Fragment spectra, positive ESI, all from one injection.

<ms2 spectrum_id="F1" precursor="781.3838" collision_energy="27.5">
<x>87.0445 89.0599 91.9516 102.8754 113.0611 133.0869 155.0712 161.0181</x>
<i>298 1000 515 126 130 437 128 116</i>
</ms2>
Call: Small ions: 113.0611 C6H9O2+, 89.0599 C4H9O2+, 87.0445 C4H7O2+. Commonly read as 89.0599 (polyethylene glycol unit), though other structures fit. Eluted at 1.5 min.

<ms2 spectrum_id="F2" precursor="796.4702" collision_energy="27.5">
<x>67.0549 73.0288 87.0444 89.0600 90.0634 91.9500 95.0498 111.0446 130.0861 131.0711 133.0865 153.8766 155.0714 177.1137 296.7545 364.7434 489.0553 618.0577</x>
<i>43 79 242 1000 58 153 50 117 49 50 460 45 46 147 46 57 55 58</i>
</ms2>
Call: Small ions: 89.0600 C4H9O2+, 87.0444 C4H7O2+, 73.0288 C3H5O2+. Commonly read as 89.0600 (polyethylene glycol unit), though other structures fit. The spectrum may be mixed. Eluted at 1.5 min.

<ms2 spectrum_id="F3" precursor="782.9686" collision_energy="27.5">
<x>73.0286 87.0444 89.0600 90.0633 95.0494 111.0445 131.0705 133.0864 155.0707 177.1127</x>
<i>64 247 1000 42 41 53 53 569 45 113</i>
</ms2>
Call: Small ions: 89.0600 C4H9O2+, 87.0444 C4H7O2+, 73.0286 C3H5O2+. Commonly read as 89.0600 (polyethylene glycol unit), though other structures fit. The spectrum may be mixed. Eluted at 1.3 min.

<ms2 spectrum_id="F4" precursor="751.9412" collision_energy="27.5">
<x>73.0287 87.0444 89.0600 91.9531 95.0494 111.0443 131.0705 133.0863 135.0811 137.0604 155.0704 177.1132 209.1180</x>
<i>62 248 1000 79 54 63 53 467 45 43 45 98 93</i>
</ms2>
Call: Small ions: 89.0600 C4H9O2+, 87.0444 C4H7O2+, 73.0287 C3H5O2+. Commonly read as 89.0600 (polyethylene glycol unit), though other structures fit. The spectrum may be mixed. Eluted at 1.5 min.

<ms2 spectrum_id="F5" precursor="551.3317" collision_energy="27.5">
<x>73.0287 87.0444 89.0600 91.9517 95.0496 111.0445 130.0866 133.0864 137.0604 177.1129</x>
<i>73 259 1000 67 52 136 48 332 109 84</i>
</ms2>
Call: Small ions: 89.0600 C4H9O2+, 87.0444 C4H7O2+, 73.0287 C3H5O2+. Commonly read as 89.0600 (polyethylene glycol unit), though other structures fit. The spectrum may be mixed. Eluted at 1.2 min.

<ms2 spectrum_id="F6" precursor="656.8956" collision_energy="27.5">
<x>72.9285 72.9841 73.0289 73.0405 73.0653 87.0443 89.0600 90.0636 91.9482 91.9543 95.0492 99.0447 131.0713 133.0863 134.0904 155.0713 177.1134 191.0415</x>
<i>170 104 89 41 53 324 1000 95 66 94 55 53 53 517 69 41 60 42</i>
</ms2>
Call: Small ions: 89.0600 C4H9O2+, 87.0443 C4H7O2+, 73.0289 C3H5O2+. Commonly read as 89.0600 (polyethylene glycol unit), though other structures fit. The spectrum may be mixed. Eluted at 1.2 min.

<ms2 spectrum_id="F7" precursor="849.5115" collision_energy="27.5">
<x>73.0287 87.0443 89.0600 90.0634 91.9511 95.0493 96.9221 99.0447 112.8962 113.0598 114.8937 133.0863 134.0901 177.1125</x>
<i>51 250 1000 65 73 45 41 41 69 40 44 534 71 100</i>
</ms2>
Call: Small ions: 89.0600 C4H9O2+, 87.0443 C4H7O2+, 73.0287 C3H5O2+. Commonly read as 89.0600 (polyethylene glycol unit), though other structures fit. Eluted at 1.3 min.

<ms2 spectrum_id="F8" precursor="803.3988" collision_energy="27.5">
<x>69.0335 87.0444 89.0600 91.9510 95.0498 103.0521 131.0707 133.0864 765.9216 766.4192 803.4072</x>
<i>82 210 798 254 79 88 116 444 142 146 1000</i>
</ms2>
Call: Likely multiply charged ion. This ion alone may not settle the call. Confidence 0.90. Eluted at 1.4 min.

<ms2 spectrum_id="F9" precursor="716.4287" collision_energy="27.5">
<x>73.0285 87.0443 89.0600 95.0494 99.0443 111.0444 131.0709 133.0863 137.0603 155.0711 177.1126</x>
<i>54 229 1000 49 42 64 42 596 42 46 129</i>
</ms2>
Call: Small ions: 89.0600 C4H9O2+, 87.0443 C4H7O2+, 73.0285 C3H5O2+. Commonly read as 89.0600 (polyethylene glycol unit), though other structures fit. The spectrum may be mixed. Eluted at 1.3 min.

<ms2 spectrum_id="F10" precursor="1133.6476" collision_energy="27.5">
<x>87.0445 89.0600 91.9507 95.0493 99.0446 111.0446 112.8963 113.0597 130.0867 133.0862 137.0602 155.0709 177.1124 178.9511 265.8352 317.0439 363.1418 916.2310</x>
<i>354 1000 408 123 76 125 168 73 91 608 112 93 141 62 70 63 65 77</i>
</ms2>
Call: Small ions: 89.0600 C4H9O2+, 87.0445 C4H7O2+. Commonly read as 89.0600 (polyethylene glycol unit), though other structures fit. Eluted at 1.2 min.

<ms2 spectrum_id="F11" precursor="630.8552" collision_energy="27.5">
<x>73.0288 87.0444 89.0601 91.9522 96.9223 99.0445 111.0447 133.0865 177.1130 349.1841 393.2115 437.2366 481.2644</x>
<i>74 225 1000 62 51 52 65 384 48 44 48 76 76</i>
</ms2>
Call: Small ions: 89.0601 C4H9O2+, 87.0444 C4H7O2+, 73.0288 C3H5O2+. Commonly read as 89.0601 (polyethylene glycol unit), though other structures fit. Eluted at 1.3 min.

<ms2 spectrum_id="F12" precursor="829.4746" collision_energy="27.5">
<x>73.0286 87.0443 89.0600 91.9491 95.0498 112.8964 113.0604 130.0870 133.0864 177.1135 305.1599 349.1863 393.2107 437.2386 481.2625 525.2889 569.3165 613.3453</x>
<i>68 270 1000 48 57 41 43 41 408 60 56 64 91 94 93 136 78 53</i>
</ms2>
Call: Small ions: 89.0600 C4H9O2+, 87.0443 C4H7O2+, 73.0286 C3H5O2+. Commonly read as 89.0600 (polyethylene glycol unit), though other structures fit. The spectrum may be mixed. Eluted at 1.3 min.

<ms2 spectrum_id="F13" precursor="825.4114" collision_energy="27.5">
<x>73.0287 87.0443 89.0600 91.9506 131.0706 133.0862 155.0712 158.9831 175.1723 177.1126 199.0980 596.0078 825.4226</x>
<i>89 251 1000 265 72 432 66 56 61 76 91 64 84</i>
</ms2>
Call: Small ions: 89.0600 C4H9O2+, 87.0443 C4H7O2+, 73.0287 C3H5O2+. Commonly read as 89.0600 (polyethylene glycol unit), though other structures fit. Eluted at 1.4 min.

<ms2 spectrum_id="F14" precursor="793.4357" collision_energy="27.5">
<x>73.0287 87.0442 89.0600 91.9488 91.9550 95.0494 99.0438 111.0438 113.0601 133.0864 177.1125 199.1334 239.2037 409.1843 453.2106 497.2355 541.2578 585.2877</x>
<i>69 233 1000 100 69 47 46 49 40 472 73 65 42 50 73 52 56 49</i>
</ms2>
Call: Small ions: 89.0600 C4H9O2+, 87.0442 C4H7O2+, 73.0287 C3H5O2+. Commonly read as 89.0600 (polyethylene glycol unit), though other structures fit. Eluted at 1.4 min.

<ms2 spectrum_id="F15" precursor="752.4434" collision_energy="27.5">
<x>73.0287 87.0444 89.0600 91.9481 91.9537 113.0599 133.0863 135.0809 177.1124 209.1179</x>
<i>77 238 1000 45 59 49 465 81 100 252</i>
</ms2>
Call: Small ions: 89.0600 C4H9O2+, 87.0444 C4H7O2+, 73.0287 C3H5O2+. Commonly read as 89.0600 (polyethylene glycol unit), though other structures fit. Ranked ion formulas (unconfirmed): C36H66NO15+ 0.20. Eluted at 1.5 min.

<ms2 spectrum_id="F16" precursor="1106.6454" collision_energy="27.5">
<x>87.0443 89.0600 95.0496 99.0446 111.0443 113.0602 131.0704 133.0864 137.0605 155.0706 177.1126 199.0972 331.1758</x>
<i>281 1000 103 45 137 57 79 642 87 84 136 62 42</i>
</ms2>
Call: Small ions: 89.0600 C4H9O2+, 87.0443 C4H7O2+. Commonly read as 89.0600 (polyethylene glycol unit), though other structures fit. Eluted at 1.2 min.

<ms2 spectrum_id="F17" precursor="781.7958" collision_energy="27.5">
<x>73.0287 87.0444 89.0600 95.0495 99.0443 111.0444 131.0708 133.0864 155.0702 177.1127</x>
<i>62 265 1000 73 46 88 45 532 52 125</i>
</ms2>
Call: Small ions: 89.0600 C4H9O2+, 87.0444 C4H7O2+, 73.0287 C3H5O2+. Commonly read as 89.0600 (polyethylene glycol unit), though other structures fit. The spectrum may be mixed. Eluted at 1.2 min.

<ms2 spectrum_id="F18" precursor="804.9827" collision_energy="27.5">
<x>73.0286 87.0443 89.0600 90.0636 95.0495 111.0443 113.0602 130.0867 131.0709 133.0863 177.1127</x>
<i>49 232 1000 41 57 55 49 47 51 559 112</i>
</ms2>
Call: Small ions: 89.0600 C4H9O2+, 87.0443 C4H7O2+. Commonly read as 89.0600 (polyethylene glycol unit), though other structures fit. Eluted at 1.3 min.

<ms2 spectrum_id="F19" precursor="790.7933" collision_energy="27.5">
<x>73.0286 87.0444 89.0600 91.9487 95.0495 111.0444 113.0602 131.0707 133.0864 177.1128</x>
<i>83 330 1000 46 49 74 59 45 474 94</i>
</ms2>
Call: Small ions: 89.0600 C4H9O2+, 87.0444 C4H7O2+, 73.0286 C3H5O2+. Commonly read as 89.0600 (polyethylene glycol unit), though other structures fit. Eluted at 1.2 min.

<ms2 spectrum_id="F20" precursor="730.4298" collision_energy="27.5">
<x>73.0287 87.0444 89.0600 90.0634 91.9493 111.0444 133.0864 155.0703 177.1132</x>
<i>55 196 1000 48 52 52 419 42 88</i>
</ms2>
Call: Small ions: 89.0600 C4H9O2+, 87.0444 C4H7O2+, 73.0287 C3H5O2+. Commonly read as 89.0600 (polyethylene glycol unit), though other structures fit. The spectrum may be mixed. Eluted at 1.5 min.

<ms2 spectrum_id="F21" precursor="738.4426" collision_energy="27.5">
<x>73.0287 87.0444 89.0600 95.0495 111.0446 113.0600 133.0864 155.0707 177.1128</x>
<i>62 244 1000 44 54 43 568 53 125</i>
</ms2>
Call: Likely multiply charged ion. This ion alone may not settle the call. Confidence 0.90. The spectrum may be mixed. Eluted at 1.3 min.

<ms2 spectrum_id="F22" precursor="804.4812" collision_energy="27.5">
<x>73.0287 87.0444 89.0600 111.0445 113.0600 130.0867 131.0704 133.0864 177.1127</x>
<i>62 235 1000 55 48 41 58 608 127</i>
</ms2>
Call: Small ions: 89.0600 C4H9O2+, 87.0444 C4H7O2+, 73.0287 C3H5O2+. Commonly read as 89.0600 (polyethylene glycol unit), though other structures fit. The spectrum may be mixed. Eluted at 1.3 min.

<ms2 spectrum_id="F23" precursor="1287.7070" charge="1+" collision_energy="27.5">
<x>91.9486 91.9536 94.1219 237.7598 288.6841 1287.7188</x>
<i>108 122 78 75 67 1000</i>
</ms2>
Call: Best ion formula, uncertain: C56H112NaO30+. This ion alone may not settle the call. Eluted at 1.5 min.

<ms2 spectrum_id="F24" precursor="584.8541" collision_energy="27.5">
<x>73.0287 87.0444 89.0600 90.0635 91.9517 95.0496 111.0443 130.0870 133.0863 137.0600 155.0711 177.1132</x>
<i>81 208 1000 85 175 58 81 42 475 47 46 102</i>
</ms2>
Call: Small ions: 89.0600 C4H9O2+, 87.0444 C4H7O2+, 73.0287 C3H5O2+. Commonly read as 89.0600 (polyethylene glycol unit), though other structures fit. Eluted at 1.2 min.

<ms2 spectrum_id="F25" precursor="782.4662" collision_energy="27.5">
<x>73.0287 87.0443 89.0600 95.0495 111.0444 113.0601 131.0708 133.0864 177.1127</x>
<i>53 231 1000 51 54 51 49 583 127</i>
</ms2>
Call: Small ions: 89.0600 C4H9O2+, 87.0443 C4H7O2+, 73.0287 C3H5O2+. Commonly read as 89.0600 (polyethylene glycol unit), though other structures fit. The spectrum may be mixed. Eluted at 1.3 min.

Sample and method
Organism or sample type: Mus musculus
MS platform: Thermo Q Exactive Orbitrap
Study design: Mice on different diets (control, high-fat diet, linoleic acid-enriched diet) were treated with dimethyl fumarate or vehicle in an EAE model of multiple sclerosis. Plasma lipidomics tests how diet changes the response to dimethyl fumarate.
Run details: material: blood plasma; treatment: dimethyl fumarate; medium: high-fat diet; diet: HFD; chromatography: Reversed phase; Thermo Acclaim C30 (150 x 2.1mm,3um)
Data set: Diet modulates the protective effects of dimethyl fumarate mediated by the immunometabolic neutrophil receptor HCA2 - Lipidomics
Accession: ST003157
